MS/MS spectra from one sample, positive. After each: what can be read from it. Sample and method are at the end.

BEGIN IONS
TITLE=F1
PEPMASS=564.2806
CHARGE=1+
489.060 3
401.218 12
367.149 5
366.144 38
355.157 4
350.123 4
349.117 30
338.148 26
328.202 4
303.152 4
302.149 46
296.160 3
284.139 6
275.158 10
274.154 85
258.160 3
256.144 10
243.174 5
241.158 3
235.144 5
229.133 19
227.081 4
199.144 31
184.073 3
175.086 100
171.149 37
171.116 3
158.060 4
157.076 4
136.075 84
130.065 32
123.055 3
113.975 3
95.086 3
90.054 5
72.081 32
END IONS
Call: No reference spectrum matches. No confident formula. Low-mass fragments fit 171.149 C9H19N2O+, 136.075 C8H10NO+, 130.065 C9H8N+. Commonly read as 136.075 (tyrosine immonium), 130.065 (indole methylene), though other structures fit. Retention time: 39.2 min.

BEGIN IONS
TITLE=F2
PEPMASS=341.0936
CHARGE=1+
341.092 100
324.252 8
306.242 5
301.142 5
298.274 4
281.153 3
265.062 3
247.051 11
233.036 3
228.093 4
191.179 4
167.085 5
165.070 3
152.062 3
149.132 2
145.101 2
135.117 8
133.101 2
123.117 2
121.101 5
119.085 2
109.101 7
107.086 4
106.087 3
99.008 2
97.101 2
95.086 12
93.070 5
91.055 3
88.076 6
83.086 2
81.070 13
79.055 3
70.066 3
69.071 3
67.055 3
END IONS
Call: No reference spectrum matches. No confident formula. Low-mass fragments fit 145.101 C11H13+, 135.117 C10H15+, 133.101 C10H13+, 123.117 C9H15+, 119.085 C9H11+, 109.101 C8H13+, 107.086 C8H11+, 106.087 C4H12NO2+, 99.008 C4H3O3+, 97.101 C7H13+, 95.086 C7H11+, 91.055 C7H7+, 88.076 C4H10NO+. Commonly read as 91.055 (benzyl or tropylium), though other structures fit. Retention time: 38.8 min.

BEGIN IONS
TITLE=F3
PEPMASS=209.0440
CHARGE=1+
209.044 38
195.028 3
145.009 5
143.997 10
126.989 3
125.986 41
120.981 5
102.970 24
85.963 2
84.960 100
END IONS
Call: Likely inorganic or metal-containing ion. Retention time: 39.5 min.

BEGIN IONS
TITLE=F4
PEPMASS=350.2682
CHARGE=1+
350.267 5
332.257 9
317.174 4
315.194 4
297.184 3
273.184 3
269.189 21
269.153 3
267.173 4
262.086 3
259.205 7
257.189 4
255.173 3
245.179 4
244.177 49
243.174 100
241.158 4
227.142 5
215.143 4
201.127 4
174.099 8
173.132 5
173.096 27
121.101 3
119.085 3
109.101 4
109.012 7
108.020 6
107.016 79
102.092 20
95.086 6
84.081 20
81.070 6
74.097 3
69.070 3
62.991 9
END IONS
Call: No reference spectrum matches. No confident formula. Low-mass fragments fit 102.092 C5H12NO+, 95.086 C7H11+. Retention time: 39.2 min.

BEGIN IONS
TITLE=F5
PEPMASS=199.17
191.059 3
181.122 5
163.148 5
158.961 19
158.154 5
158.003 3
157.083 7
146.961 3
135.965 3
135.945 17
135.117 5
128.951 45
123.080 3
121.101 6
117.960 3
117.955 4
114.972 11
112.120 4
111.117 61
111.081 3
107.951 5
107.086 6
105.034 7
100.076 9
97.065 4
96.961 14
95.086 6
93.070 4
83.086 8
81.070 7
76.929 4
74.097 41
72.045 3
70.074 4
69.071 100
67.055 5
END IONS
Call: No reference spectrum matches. No confident formula. Low-mass fragments fit 111.117 C8H15+, 95.086 C7H11+. Retention time: 39.4 min.

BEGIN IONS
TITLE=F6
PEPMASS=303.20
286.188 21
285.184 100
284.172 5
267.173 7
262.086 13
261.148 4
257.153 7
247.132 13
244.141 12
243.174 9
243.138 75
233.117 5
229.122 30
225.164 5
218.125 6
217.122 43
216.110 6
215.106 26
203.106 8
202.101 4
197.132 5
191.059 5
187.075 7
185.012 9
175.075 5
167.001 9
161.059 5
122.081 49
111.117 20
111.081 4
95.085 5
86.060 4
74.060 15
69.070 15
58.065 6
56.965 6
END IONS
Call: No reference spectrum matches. No confident formula. Low-mass fragments fit 122.081 C4H12NO3+, 111.117 C8H15+, 74.060 C3H8NO+, 69.070 C5H9+, 58.065 C3H8N+. Retention time: 39.1 min.

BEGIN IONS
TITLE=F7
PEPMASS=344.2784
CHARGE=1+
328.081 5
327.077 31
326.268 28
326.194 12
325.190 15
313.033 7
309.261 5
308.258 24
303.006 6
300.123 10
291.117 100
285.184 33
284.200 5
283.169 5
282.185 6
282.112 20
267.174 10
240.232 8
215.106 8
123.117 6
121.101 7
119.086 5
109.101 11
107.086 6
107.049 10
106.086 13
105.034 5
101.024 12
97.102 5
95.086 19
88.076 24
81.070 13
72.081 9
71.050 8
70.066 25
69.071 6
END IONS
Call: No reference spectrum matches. No confident formula. Low-mass fragments fit 123.117 C9H15+, 109.101 C8H13+, 107.086 C8H11+, 107.049 C7H7O+, 106.086 C4H12NO2+, 101.024 C4H5O3+, 95.086 C7H11+. Retention time: 39.2 min.

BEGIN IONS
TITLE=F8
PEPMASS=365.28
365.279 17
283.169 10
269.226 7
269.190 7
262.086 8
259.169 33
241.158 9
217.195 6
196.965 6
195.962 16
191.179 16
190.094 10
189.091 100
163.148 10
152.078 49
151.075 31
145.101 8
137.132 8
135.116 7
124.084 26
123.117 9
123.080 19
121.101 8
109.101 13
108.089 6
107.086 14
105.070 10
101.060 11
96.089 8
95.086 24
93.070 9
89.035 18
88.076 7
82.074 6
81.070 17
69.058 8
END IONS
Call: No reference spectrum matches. No confident formula. Low-mass fragments fit 163.148 C12H19+, 151.075 C9H11O2+, 145.101 C11H13+, 137.132 C10H17+, 135.116 C10H15+, 123.117 C9H15+, 123.080 C8H11O+, 109.101 C8H13+, 107.086 C8H11+, 105.070 C8H9+, 101.060 C5H9O2+, 95.086 C7H11+, 93.070 C7H9+. Retention time: 39.1 min.

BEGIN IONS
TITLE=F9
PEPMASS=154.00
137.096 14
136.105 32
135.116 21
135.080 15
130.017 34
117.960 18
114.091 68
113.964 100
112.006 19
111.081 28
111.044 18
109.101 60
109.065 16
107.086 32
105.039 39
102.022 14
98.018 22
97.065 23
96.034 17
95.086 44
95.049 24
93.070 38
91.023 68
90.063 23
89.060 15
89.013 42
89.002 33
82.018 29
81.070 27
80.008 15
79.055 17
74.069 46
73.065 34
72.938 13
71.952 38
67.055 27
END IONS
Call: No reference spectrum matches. No confident formula. Retention time: 39.4 min.

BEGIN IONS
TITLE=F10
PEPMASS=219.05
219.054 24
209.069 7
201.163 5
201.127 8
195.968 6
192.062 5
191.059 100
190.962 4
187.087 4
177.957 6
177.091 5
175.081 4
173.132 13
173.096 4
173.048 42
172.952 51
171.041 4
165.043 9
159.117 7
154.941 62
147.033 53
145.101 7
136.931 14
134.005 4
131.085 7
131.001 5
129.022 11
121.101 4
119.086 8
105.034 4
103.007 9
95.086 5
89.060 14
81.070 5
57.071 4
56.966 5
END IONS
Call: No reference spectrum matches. No confident formula. Retention time: 39.0 min.

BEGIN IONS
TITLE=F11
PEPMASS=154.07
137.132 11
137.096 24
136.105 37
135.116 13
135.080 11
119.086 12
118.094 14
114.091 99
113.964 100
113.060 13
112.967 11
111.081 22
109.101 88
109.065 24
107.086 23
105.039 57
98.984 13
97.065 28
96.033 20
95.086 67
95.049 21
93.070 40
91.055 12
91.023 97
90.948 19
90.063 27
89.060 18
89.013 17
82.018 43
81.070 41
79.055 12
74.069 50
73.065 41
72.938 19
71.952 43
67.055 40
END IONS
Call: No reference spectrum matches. No confident formula. Low-mass fragments fit 107.086 C8H11+, 95.086 C7H11+, 93.070 C7H9+, 91.055 C7H7+. Retention time: 39.1 min.

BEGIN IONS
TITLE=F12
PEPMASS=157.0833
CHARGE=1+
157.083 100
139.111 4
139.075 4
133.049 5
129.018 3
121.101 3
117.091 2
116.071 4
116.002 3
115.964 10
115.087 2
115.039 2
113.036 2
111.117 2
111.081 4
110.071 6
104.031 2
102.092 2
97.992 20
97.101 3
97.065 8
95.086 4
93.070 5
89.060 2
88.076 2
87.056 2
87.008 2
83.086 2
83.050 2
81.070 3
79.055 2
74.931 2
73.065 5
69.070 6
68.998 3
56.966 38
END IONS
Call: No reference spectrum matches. No confident formula. Low-mass fragments fit 117.091 C6H13O2+, 116.071 C5H10NO2+, 110.071 C5H8N3+, 87.056 C3H7N2O+. Commonly read as 110.071 (histidine immonium), though other structures fit. Retention time: 39.2 min.

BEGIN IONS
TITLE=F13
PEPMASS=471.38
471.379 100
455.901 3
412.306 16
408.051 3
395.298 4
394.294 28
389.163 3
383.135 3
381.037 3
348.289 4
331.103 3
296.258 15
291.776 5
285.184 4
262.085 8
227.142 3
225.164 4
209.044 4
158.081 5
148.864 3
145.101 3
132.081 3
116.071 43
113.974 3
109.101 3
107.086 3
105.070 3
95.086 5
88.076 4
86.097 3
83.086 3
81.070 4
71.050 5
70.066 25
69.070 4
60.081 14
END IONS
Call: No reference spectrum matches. No confident formula. Low-mass fragments fit 158.081 C7H12NO3+, 145.101 C11H13+, 132.081 C9H10N+, 116.071 C5H10NO2+, 109.101 C8H13+, 107.086 C8H11+, 105.070 C8H9+, 95.086 C7H11+, 88.076 C4H10NO+, 86.097 C5H12N+, 83.086 C6H11+, 81.070 C6H9+. Retention time: 39.1 min.

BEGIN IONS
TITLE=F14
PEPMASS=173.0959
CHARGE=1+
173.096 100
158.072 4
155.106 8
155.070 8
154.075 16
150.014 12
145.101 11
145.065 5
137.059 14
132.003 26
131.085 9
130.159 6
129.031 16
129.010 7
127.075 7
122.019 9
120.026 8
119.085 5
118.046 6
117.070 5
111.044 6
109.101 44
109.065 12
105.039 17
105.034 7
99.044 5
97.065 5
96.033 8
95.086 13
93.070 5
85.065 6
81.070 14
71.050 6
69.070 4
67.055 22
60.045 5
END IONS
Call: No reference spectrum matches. No confident formula. Low-mass fragments fit 145.101 C11H13+, 131.085 C10H11+, 119.085 C9H11+, 117.070 C9H9+, 109.101 C8H13+, 97.065 C6H9O+, 95.086 C7H11+, 93.070 C7H9+. Retention time: 39.2 min.

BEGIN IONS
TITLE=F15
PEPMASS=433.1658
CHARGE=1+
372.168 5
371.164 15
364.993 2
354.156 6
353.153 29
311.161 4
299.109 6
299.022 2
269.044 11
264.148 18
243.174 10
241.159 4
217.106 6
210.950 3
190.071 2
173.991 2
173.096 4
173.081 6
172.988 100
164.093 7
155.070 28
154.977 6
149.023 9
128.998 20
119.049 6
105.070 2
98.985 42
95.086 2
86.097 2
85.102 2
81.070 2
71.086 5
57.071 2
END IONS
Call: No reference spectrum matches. No confident formula. Low-mass fragments fit 173.081 C8H13O4+, 164.093 C7H10N5+, 155.070 C8H11O3+. Retention time: 39.6 min.

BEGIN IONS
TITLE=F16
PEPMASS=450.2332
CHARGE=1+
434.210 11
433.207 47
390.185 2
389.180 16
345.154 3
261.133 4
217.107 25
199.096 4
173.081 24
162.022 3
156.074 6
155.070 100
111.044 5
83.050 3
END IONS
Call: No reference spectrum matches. No confident formula. Low-mass fragments fit 173.081 C8H13O4+, 155.070 C8H11O3+, 111.044 C6H7O2+. Retention time: 39.0 min.

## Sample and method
Sample origin: Aspergillus wentii
Acquired on: Q Exactive
Study: FAC-MS A terreus
Accession: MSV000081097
